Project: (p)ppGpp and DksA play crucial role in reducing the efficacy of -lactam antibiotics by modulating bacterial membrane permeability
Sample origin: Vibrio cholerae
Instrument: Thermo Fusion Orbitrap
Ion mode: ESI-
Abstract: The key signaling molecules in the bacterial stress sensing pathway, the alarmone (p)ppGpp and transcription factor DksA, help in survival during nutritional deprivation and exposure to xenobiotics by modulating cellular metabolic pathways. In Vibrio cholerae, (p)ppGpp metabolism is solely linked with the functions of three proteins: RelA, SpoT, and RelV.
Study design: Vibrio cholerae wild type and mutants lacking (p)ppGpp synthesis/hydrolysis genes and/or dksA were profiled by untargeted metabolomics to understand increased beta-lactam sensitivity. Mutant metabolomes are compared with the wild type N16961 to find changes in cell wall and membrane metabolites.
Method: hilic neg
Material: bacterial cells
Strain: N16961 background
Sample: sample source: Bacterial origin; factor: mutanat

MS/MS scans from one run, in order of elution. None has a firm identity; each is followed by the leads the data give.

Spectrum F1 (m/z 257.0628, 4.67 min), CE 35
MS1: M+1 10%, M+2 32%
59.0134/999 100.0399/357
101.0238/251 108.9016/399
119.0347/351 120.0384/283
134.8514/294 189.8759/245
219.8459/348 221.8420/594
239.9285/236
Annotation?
Ion formula C8H15ClNO6-; adduct and structure open. The selected precursor is its M+1 isotope peak.

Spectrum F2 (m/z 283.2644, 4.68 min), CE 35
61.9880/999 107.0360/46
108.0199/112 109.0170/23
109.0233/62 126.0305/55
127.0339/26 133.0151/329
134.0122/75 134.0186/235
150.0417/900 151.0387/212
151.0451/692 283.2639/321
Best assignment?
Tentative composition C18H35O2-. Some main peaks are unassigned, so the spectrum may be mixed. The spectrum may be mixed.

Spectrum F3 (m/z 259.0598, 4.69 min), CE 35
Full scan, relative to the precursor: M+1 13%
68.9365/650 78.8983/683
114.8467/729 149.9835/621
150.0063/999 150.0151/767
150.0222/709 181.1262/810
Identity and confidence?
Likely inorganic or metal-containing ion. A better scan would help confirm this. (p = 0.78)
